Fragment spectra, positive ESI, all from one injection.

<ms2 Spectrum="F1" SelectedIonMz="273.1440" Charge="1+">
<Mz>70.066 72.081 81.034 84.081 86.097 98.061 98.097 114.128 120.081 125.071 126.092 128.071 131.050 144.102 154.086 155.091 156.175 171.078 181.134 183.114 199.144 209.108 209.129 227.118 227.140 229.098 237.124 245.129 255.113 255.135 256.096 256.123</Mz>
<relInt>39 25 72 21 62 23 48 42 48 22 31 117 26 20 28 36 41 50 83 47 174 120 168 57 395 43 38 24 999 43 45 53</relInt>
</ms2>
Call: Tentative composition C12H21N2O5+. This ion alone may not settle the call. It comes off at 7.6 min.

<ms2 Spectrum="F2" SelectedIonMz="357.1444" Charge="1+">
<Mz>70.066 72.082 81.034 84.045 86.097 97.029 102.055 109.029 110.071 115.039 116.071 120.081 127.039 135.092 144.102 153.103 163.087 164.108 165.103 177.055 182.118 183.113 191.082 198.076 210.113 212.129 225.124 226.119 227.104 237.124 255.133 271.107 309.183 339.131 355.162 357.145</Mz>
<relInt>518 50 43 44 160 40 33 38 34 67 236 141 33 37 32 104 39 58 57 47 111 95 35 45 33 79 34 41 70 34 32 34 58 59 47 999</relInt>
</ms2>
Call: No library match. Ranked ion formulas (unconfirmed): C19H21N2O5+ (score 0.86, explains 80%). If right, neutral C19H20N2O5, [M+H]+. Assuming C19H21N2O5+: assigned ions: 237.124 C12H17N2O3+, 227.104 C10H15N2O4+, 225.124 C11H17N2O3+, 210.113 C11H16NO3+, 198.076 C9H12NO4+, 191.082 C10H11N2O2+, 183.113 C9H15N2O2+, 182.118 C10H16NO2+, 177.055 C10H9O3+, 165.103 C9H13N2O+, 164.108 C10H14NO+, 163.087 C9H11N2O+, 153.103 C8H13N2O+, 144.102 C7H14NO2+, 135.092 C8H11N2+, 127.039 C6H7O3+, 120.081 C8H10N+, 116.071 C5H10NO2+, 115.039 C5H7O3+, 109.029 C6H5O2+, 102.055 C4H8NO2+, 97.029 C5H5O2+, 86.097 C5H12N+, 84.045 C4H6NO+, 81.034 C5H5O+, 72.082 C4H10N+, 70.066 C4H8N+. It comes off at 7.6 min.

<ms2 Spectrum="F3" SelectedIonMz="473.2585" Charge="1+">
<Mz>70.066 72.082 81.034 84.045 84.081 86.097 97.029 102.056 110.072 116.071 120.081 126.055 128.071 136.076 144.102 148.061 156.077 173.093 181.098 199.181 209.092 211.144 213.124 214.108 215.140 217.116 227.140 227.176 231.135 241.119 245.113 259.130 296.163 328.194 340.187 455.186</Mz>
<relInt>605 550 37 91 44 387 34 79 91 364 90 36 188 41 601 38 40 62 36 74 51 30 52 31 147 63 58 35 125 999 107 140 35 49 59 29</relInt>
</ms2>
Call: C21H37N4O8+; most likely C21H36N4O8 as [M+H]+. No structure assigned. It comes off at 7.7 min.
Assigned peaks: 340.187: C16H26N3O5+; 259.130: C11H19N2O5+; 241.119: C11H17N2O4+; 231.135: C10H19N2O4+; 227.140: C11H19N2O3+; 215.140: C10H19N2O3+; 213.124: C10H17N2O3+; 209.092: C10H13N2O3+; 199.181: C11H23N2O+; 173.093: C7H13N2O3+; 156.077: C6H10N3O2+; 144.102: C7H14NO2+; 136.076: C8H10NO+; 128.071: C6H10NO2+; 120.081: C8H10N+; 116.071: C5H10NO2+; 110.072: C5H8N3+; 102.056: C4H8NO2+; 86.097: C5H12N+; 84.081: C5H10N+; 84.045: C4H6NO+; 72.082: C4H10N+; 70.066: C4H8N+

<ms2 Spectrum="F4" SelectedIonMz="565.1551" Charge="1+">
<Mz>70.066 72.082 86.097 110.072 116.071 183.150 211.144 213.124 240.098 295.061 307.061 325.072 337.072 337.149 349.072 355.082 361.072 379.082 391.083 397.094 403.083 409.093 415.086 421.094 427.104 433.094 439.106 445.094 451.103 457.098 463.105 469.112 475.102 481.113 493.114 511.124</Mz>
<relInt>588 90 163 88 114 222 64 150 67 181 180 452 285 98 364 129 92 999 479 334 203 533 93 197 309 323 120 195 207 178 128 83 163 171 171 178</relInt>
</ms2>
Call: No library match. No confident formula. By mass alone: 116.071 C5H10NO2+, 110.072 C5H8N3+, 86.097 C5H12N+, 72.082 C4H10N+, 70.066 C4H8N+. It comes off at 7.7 min.

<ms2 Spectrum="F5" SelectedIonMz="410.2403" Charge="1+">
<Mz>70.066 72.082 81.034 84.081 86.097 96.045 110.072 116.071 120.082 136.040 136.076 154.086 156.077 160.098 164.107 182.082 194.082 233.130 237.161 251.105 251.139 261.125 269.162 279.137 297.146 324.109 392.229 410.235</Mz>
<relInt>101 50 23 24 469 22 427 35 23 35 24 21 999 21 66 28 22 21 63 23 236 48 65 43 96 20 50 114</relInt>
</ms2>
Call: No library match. Ranked ion formulas (unconfirmed): C19H32N5O5+ (score 0.52, explains 96%). If right, neutral C19H31N5O5, [M+H]+. Assuming C19H32N5O5+: fragments: 297.146 C14H21N2O5+, 269.162 C12H21N4O3+, 261.125 C14H17N2O3+, 237.161 C13H21N2O2+, 164.107 C10H14NO+, 156.077 C6H10N3O2+, 110.072 C5H8N3+, 86.097 C5H12N+, 72.082 C4H10N+, 70.066 C4H8N+. It comes off at 7.7 min.

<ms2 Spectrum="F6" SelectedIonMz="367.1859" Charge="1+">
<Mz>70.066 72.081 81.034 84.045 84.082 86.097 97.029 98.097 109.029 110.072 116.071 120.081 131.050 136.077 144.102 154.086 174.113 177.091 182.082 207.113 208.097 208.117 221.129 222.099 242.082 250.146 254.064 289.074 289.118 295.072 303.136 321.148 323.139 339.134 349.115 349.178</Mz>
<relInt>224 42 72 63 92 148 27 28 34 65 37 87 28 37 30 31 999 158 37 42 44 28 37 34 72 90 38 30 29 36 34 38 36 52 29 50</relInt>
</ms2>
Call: C18H27N2O6+; most likely C18H26N2O6 as [M+H]+. No structure assigned. It comes off at 7.7 min.
Structure candidates for C18H26N2O6 [M+H]+, most likely first: CCOC(=O)c1c(C)[nH]c(C(=O)OCC(=O)N2CC(C)OC(C)C2)c1C: 29%; none of these: 71%
Assigned peaks: 349.178: C18H25N2O5+ (H2O lost); 208.097: C11H14NO3+; 207.113: C11H15N2O2+; 177.091: C11H13O2+; 174.113: C8H16NO3+; 120.081: C8H10N+; 86.097: C5H12N+; 84.082: C5H10N+; 84.045: C4H6NO+; 81.034: C5H5O+; 72.081: C4H10N+; 70.066: C4H8N+

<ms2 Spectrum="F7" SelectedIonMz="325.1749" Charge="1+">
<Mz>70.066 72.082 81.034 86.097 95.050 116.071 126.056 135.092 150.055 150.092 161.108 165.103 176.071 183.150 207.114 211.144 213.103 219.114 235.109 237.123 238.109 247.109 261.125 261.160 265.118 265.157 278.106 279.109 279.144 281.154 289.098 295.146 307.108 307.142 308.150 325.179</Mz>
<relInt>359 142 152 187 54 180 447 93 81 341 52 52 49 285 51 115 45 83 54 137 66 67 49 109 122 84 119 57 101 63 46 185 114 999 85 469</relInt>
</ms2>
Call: Reads as metal adduct ion. It comes off at 7.7 min.

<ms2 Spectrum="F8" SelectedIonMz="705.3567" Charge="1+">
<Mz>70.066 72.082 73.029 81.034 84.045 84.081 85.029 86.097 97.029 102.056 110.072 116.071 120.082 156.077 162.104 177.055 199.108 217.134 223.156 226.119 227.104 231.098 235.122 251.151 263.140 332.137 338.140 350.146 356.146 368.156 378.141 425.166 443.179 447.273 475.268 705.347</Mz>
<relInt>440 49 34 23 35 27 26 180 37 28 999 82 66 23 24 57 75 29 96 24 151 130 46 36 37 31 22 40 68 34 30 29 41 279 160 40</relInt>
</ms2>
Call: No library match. No confident formula. By mass alone: 120.082 C8H10N+, 116.071 C5H10NO2+, 110.072 C5H8N3+, 86.097 C5H12N+, 70.066 C4H8N+. It comes off at 7.7 min.

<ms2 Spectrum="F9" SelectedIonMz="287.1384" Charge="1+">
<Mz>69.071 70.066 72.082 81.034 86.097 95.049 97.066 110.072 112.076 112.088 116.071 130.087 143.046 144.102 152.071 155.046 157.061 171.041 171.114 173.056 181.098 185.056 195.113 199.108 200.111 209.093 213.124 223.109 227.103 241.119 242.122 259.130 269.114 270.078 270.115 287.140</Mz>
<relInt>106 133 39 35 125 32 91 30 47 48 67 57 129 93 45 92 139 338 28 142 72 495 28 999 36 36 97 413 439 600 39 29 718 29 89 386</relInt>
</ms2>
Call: Tentative composition C16H19N2O3+. A better scan would help confirm this. It comes off at 7.6 min.

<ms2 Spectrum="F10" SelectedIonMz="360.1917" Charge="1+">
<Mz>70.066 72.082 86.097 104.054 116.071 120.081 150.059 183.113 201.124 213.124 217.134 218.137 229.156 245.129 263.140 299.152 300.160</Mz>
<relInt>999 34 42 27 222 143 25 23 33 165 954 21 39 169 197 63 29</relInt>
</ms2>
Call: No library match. Ranked ion formulas (unconfirmed): C19H26N3O4+ (score 0.76, explains 90%). If right, neutral C19H25N3O4, [M+H]+. Assuming C19H26N3O4+: peaks explained: 263.140 C14H19N2O3+, 245.129 C14H17N2O2+, 217.134 C13H17N2O+, 213.124 C10H17N2O3+, 120.081 C8H10N+, 116.071 C5H10NO2+, 86.097 C5H12N+, 70.066 C4H8N+. It comes off at 7.7 min.

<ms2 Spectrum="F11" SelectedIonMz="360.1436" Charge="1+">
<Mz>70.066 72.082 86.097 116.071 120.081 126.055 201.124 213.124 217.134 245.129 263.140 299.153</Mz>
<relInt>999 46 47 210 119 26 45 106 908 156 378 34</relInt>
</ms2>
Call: Tentative composition C19H22NO6+. This ion alone may not settle the call. It comes off at 7.6 min.

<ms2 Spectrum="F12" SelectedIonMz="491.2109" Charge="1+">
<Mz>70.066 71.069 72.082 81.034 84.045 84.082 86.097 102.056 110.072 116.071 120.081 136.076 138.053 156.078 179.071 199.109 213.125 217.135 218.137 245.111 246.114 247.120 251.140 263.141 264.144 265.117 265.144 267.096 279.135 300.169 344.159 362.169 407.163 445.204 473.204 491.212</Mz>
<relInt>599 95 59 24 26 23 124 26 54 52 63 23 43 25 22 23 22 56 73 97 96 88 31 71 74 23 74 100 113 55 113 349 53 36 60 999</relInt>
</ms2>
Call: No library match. No confident formula. Losses from the precursor: C5H7NO3 to 362.169. By mass alone: 120.081 C8H10N+, 116.071 C5H10NO2+, 110.072 C5H8N3+, 86.097 C5H12N+, 72.082 C4H10N+, 70.066 C4H8N+. It comes off at 7.7 min.

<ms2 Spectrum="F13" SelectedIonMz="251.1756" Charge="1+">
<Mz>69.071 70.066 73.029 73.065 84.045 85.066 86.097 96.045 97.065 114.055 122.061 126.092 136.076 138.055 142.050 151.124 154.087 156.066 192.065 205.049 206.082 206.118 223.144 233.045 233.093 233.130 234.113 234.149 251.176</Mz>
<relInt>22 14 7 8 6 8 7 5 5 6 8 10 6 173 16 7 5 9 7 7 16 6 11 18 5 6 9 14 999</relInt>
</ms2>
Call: Tentative composition C14H23N2O2+. It comes off at 7.7 min.
Assigned peaks: 251.176: C14H23N2O2+ (precursor); 151.124: C9H15N2+; 138.055: C7H8NO2+; 126.092: C7H12NO+; 122.061: C7H8NO+; 86.097: C5H12N+; 85.066: C5H9O+; 73.065: C4H9O+; 73.029: C3H5O2+; 70.066: C4H8N+; 69.071: C5H9+

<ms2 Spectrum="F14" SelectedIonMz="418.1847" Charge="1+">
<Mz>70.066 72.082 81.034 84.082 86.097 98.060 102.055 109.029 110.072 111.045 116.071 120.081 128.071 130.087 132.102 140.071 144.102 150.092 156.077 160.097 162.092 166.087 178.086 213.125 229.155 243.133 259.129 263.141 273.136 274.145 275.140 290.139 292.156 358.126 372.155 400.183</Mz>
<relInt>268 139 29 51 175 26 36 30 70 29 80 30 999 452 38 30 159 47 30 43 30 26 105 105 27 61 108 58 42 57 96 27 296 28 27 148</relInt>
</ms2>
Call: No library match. No confident formula. By mass alone: 144.102 C7H14NO2+, 130.087 C6H12NO2+, 128.071 C6H10NO2+, 116.071 C5H10NO2+, 110.072 C5H8N3+, 86.097 C5H12N+, 84.082 C5H10N+, 72.082 C4H10N+, 70.066 C4H8N+. It comes off at 7.7 min.

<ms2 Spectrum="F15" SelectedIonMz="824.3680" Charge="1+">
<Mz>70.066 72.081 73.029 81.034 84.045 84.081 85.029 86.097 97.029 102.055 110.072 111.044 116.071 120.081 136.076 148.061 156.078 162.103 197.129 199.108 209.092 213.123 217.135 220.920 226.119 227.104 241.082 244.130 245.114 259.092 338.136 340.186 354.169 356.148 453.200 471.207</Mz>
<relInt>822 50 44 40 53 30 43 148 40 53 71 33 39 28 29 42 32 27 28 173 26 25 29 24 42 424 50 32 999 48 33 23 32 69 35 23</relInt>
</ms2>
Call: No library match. No confident formula. By mass alone: 110.072 C5H8N3+, 102.055 C4H8NO2+, 86.097 C5H12N+, 84.045 C4H6NO+, 70.066 C4H8N+. It comes off at 7.7 min.

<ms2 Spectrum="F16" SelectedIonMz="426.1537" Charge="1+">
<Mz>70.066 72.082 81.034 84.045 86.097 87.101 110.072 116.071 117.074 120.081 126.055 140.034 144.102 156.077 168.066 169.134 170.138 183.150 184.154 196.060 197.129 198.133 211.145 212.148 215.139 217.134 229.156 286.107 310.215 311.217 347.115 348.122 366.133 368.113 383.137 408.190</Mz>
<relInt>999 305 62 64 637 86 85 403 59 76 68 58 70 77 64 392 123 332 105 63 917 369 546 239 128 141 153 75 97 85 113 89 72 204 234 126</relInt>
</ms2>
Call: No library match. Ranked ion formulas (unconfirmed): C15H28N3O9S+ (score 0.55, explains 87%). Assuming C15H28N3O9S+: main product ions: 368.113 C12H22N3O8S+, 286.107 C8H20N3O6S+, 229.156 C11H21N2O3+, 217.134 C13H17N2O+, 215.139 C10H19N2O3+, 211.145 C11H19N2O2+, 197.129 C10H17N2O2+, 183.150 C10H19N2O+, 169.134 C9H17N2O+, 168.066 C8H10NO3+, 156.077 C6H10N3O2+, 144.102 C7H14NO2+, 140.034 C6H6NO3+, 126.055 C6H8NO2+, 120.081 C8H10N+, 116.071 C5H10NO2+, 110.072 C5H8N3+, 86.097 C5H12N+, 84.045 C4H6NO+, 81.034 C5H5O+, 72.082 C4H10N+, 70.066 C4H8N+. It comes off at 7.7 min.

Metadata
Source given for the study: cereal vinegar sediment (food)
MS platform: Q Exactive HF-X
Study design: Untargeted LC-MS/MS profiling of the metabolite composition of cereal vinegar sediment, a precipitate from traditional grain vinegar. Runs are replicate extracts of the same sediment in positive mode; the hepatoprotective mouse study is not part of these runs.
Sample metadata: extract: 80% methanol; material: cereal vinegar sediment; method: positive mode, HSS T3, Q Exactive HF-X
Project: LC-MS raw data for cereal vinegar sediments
